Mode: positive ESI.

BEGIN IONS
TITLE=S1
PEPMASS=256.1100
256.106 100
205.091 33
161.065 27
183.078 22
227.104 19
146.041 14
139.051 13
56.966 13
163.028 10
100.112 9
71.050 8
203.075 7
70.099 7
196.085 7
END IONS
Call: Low-mass fragments fit 100.112 C6H14N+, 71.050 C4H7O+. RT 3.0 min.

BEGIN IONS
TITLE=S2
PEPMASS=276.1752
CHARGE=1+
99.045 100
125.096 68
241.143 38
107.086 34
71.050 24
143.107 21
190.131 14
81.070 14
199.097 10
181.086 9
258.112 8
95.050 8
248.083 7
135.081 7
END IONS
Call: Low-mass fragments fit 81.070 C6H9+, 71.050 C4H7O+. RT 3.0 min.

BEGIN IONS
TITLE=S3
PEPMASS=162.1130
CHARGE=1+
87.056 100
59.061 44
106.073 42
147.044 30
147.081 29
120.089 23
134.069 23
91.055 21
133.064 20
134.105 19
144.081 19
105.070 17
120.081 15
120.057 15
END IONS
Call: Composition C7H16NO3+; not identified further. Some main peaks are unassigned, so the spectrum may be mixed. RT 3.0 min.

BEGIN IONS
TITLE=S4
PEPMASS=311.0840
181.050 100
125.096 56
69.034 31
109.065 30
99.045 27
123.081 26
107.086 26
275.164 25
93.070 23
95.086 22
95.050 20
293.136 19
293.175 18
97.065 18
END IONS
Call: Low-mass fragments fit 107.086 C8H11+, 95.086 C7H11+, 93.070 C7H9+, 69.034 C4H5O+. RT 3.0 min.

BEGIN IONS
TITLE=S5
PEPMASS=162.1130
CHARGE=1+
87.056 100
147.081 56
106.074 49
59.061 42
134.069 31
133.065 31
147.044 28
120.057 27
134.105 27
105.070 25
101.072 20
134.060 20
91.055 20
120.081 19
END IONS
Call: Composition C7H16NO3+; not identified further. Some main peaks are unassigned, so the spectrum may be mixed. RT 3.0 min.

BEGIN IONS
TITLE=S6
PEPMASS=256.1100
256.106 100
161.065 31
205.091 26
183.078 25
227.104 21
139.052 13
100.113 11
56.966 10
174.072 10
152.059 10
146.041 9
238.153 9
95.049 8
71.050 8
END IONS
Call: Low-mass fragments fit 100.113 C6H14N+. RT 3.0 min.

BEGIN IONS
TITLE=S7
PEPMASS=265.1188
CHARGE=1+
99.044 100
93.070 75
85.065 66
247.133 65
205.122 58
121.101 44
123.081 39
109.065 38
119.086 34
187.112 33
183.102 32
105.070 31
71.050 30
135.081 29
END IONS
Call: Likely Phenylacetylglutamine, NC(=O)CCC(NC(=O)Cc1ccccc1)C(=O)O (C13H16N2O4, [M+H]+). Likely class: Carboxylic acids and derivatives. A better scan would help confirm this. Confidence 0.75. RT 3.1 min.
Structure candidates for C13H16N2O4 [M+H]+, most likely first: Phenylacetylglutamine, NC(=O)CCC(NC(=O)Cc1ccccc1)C(=O)O (0.75); none of these (0.25)
Annotated peaks: 183.102 C10H15O3+ loss of C3H2N2O; 135.081 C9H11O+; 123.081 C8H11O+; 119.086 C9H11+; 109.065 C7H9O+; 105.070 C8H9+; 99.044 C5H7O2+; 93.070 C7H9+ from *Cc1ccccc1; 85.065 C5H9O+; 71.050 C4H7O+

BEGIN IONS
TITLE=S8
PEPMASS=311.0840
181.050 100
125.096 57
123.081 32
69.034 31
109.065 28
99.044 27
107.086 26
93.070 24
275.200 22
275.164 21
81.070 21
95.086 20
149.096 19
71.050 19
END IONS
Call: Low-mass fragments fit 107.086 C8H11+, 95.086 C7H11+, 93.070 C7H9+, 81.070 C6H9+, 71.050 C4H7O+, 69.034 C4H5O+. RT 3.0 min.

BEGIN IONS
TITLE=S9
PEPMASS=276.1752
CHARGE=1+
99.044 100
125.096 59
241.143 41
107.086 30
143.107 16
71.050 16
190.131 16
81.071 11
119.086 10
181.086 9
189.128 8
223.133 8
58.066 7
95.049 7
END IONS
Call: Low-mass fragments fit 119.086 C9H11+, 81.071 C6H9+, 58.066 C3H8N+. RT 3.0 min.

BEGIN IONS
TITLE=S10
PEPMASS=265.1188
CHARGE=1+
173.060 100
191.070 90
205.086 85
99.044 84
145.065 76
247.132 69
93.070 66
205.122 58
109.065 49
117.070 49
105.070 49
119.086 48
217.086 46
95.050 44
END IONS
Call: Ion formula probably C13H17N2O4+. Confidence 0.60. RT 3.0 min.
Annotated peaks: 205.086 C12H13O3+ loss of CH4N2O; 191.070 C11H11O3+ loss of C2H6N2O; 173.060 C11H9O2+ loss of C2H8N2O2; 145.065 C10H9O+; 119.086 C9H11+; 117.070 C9H9+; 109.065 C7H9O+; 105.070 C8H9+; 99.044 C5H7O2+; 95.050 C6H7O+; 93.070 C7H9+

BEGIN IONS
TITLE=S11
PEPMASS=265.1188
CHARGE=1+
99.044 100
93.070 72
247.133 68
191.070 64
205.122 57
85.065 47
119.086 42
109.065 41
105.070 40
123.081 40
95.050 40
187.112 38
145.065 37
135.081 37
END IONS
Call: Likely Phenylacetylglutamine, NC(=O)CCC(NC(=O)Cc1ccccc1)C(=O)O (C13H16N2O4, [M+H]+). Likely class: Carboxylic acids and derivatives. A better scan would help confirm this. Confidence 0.75. RT 3.1 min.
Structure candidates for C13H16N2O4 [M+H]+, most likely first: Phenylacetylglutamine, NC(=O)CCC(NC(=O)Cc1ccccc1)C(=O)O (0.75); none of these (0.25)
Annotated peaks: 191.070 C11H11O3+ loss of C2H6N2O; 145.065 C10H9O+; 135.081 C9H11O+; 123.081 C8H11O+; 119.086 C9H11+; 109.065 C7H9O+; 105.070 C8H9+; 99.044 C5H7O2+; 95.050 C6H7O+; 93.070 C7H9+ from *Cc1ccccc1; 85.065 C5H9O+

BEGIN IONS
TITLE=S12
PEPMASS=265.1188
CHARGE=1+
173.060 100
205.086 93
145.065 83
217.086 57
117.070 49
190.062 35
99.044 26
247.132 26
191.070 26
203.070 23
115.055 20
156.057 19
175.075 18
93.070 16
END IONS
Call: Ion formula probably C13H17N2O4+. Confidence 0.60. RT 3.0 min.
Annotated peaks: 205.086 C12H13O3+ loss of CH4N2O; 203.070 C12H11O3+ loss of CH6N2O; 191.070 C11H11O3+ loss of C2H6N2O; 190.062 C11H10O3+•; 175.075 C11H11O2+ loss of C2H6N2O2; 173.060 C11H9O2+ loss of C2H8N2O2; 156.057 C11H8O+•; 145.065 C10H9O+; 117.070 C9H9+; 115.055 C9H7+; 99.044 C5H7O2+; 93.070 C7H9+

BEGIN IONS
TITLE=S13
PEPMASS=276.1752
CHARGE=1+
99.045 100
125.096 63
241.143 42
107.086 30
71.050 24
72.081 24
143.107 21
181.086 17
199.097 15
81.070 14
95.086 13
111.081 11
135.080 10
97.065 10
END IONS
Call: Low-mass fragments fit 95.086 C7H11+, 81.070 C6H9+, 72.081 C4H10N+, 71.050 C4H7O+. RT 3.0 min.

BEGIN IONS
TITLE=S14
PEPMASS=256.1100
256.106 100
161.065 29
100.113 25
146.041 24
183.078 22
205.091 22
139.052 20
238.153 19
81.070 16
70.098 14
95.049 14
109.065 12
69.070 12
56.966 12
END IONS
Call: Low-mass fragments fit 100.113 C6H14N+, 81.070 C6H9+, 69.070 C5H9+. RT 3.0 min.

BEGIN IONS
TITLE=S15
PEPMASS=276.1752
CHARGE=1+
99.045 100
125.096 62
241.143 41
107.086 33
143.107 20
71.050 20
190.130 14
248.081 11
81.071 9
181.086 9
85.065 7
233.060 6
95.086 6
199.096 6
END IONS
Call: Low-mass fragments fit 95.086 C7H11+, 81.071 C6H9+, 71.050 C4H7O+. RT 3.0 min.

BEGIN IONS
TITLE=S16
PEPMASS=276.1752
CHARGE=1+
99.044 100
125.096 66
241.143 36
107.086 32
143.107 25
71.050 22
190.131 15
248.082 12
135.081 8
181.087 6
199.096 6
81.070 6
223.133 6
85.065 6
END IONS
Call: Low-mass fragments fit 81.070 C6H9+, 71.050 C4H7O+. RT 3.0 min.

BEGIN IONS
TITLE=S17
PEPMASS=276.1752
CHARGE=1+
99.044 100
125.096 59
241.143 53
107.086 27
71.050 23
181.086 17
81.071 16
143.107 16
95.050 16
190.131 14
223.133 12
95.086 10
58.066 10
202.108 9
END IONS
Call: Low-mass fragments fit 95.086 C7H11+, 81.071 C6H9+, 71.050 C4H7O+, 58.066 C3H8N+. RT 3.0 min.

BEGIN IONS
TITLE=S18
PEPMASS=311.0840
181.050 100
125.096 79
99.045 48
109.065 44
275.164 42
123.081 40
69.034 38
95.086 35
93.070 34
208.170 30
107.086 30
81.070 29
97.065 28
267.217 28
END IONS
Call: Low-mass fragments fit 107.086 C8H11+, 95.086 C7H11+, 93.070 C7H9+, 81.070 C6H9+, 69.034 C4H5O+. RT 3.1 min.

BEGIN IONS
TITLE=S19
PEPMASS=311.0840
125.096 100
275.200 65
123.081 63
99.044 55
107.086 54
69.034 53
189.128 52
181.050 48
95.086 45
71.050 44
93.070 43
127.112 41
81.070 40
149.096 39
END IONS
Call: Low-mass fragments fit 107.086 C8H11+, 95.086 C7H11+, 93.070 C7H9+, 81.070 C6H9+, 71.050 C4H7O+, 69.034 C4H5O+. RT 3.0 min.

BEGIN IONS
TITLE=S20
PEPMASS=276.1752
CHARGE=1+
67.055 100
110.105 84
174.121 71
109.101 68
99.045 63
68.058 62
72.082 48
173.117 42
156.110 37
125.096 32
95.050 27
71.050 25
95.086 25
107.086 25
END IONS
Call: Low-mass fragments fit 109.101 C8H13+, 95.086 C7H11+, 72.082 C4H10N+, 71.050 C4H7O+, 67.055 C5H7+. RT 3.1 min.

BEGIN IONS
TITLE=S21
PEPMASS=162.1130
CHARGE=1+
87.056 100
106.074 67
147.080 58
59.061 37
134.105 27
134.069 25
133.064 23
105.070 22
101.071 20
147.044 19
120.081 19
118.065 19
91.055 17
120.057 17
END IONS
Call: Composition C7H16NO3+; not identified further. Some main peaks are unassigned, so the spectrum may be mixed. RT 3.0 min.

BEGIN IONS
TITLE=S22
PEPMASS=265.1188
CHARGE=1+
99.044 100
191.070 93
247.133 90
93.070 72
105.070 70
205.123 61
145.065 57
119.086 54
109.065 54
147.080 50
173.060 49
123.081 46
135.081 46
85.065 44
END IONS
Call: Likely Phenylacetylglutamine, NC(=O)CCC(NC(=O)Cc1ccccc1)C(=O)O (C13H16N2O4, [M+H]+). Likely class: Carboxylic acids and derivatives. A better scan would help confirm this. Confidence 0.75. RT 3.0 min.
Structure candidates for C13H16N2O4 [M+H]+, most likely first: Phenylacetylglutamine, NC(=O)CCC(NC(=O)Cc1ccccc1)C(=O)O (0.75); none of these (0.25)
Annotated peaks: 191.070 C11H11O3+ loss of C2H6N2O; 173.060 C11H9O2+ loss of C2H8N2O2; 147.080 C10H11O+; 145.065 C10H9O+; 135.081 C9H11O+; 123.081 C8H11O+; 119.086 C9H11+; 109.065 C7H9O+; 105.070 C8H9+; 99.044 C5H7O2+; 93.070 C7H9+ from *Cc1ccccc1; 85.065 C5H9O+

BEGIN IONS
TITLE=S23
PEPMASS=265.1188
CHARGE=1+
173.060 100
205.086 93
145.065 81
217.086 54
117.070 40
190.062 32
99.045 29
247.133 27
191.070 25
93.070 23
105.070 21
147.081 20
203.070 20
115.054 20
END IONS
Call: Ion formula probably C13H17N2O4+. Confidence 0.60. RT 3.0 min.
Annotated peaks: 205.086 C12H13O3+ loss of CH4N2O; 203.070 C12H11O3+ loss of CH6N2O; 191.070 C11H11O3+ loss of C2H6N2O; 190.062 C11H10O3+•; 173.060 C11H9O2+ loss of C2H8N2O2; 147.081 C10H11O+; 145.065 C10H9O+; 117.070 C9H9+; 115.054 C9H7+; 105.070 C8H9+; 99.045 C5H7O2+; 93.070 C7H9+

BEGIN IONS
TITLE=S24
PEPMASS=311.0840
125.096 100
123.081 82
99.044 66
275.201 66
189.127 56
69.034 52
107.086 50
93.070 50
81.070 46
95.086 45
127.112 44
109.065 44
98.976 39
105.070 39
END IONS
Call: Low-mass fragments fit 107.086 C8H11+, 105.070 C8H9+, 95.086 C7H11+, 93.070 C7H9+, 81.070 C6H9+, 69.034 C4H5O+. RT 3.0 min.

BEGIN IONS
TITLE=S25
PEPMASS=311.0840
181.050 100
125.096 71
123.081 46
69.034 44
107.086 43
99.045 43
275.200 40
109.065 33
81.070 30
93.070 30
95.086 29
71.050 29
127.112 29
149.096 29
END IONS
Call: Low-mass fragments fit 107.086 C8H11+, 95.086 C7H11+, 93.070 C7H9+, 81.070 C6H9+, 71.050 C4H7O+, 69.034 C4H5O+. RT 3.0 min.

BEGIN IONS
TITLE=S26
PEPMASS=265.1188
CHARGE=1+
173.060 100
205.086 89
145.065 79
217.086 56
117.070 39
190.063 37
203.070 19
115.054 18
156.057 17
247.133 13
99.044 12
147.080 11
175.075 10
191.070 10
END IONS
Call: Likely formula C13H16N2O4 ([M+H]+, ion C13H17N2O4+). Confidence 0.75. RT 3.0 min.
Annotated peaks: 205.086 C12H13O3+ loss of CH4N2O; 203.070 C12H11O3+ loss of CH6N2O; 191.070 C11H11O3+ loss of C2H6N2O; 190.063 C11H10O3+•; 175.075 C11H11O2+ loss of C2H6N2O2; 173.060 C11H9O2+ loss of C2H8N2O2; 156.057 C11H8O+•; 147.080 C10H11O+; 145.065 C10H9O+; 117.070 C9H9+; 115.054 C9H7+; 99.044 C5H7O2+

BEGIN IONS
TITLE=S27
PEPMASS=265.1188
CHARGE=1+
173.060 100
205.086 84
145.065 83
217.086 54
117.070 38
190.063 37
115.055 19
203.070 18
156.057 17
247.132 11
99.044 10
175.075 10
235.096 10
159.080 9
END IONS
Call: Likely formula C13H16N2O4 ([M+H]+, ion C13H17N2O4+). Confidence 0.75. RT 3.0 min.
Annotated peaks: 205.086 C12H13O3+ loss of CH4N2O; 203.070 C12H11O3+ loss of CH6N2O; 190.063 C11H10O3+•; 175.075 C11H11O2+ loss of C2H6N2O2; 173.060 C11H9O2+ loss of C2H8N2O2; 159.080 C11H11O+; 156.057 C11H8O+•; 145.065 C10H9O+; 117.070 C9H9+; 115.055 C9H7+; 99.044 C5H7O2+

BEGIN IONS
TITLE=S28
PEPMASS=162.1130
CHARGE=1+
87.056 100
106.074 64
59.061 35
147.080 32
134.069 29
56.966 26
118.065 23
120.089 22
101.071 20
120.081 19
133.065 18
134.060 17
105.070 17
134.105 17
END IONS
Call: Ion formula probably C7H16NO3+. Some main peaks are unassigned, so the spectrum may be mixed. RT 3.1 min.

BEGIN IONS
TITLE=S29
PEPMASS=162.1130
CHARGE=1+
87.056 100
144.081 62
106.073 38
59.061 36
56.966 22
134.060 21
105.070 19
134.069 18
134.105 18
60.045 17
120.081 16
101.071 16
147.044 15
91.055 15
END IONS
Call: Ion formula probably C7H16NO3+. Some main peaks are unassigned, so the spectrum may be mixed. RT 3.0 min.

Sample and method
Source given for the study: chemicals
Mass spectrometer: Q Exactive Plus
Material: phenylacetyl L-glutamine
Time: 10080 min
Dose: 0.1 uM
Setting: Floor surface
Study: Swabbing Project Massive Documents data
MassIVE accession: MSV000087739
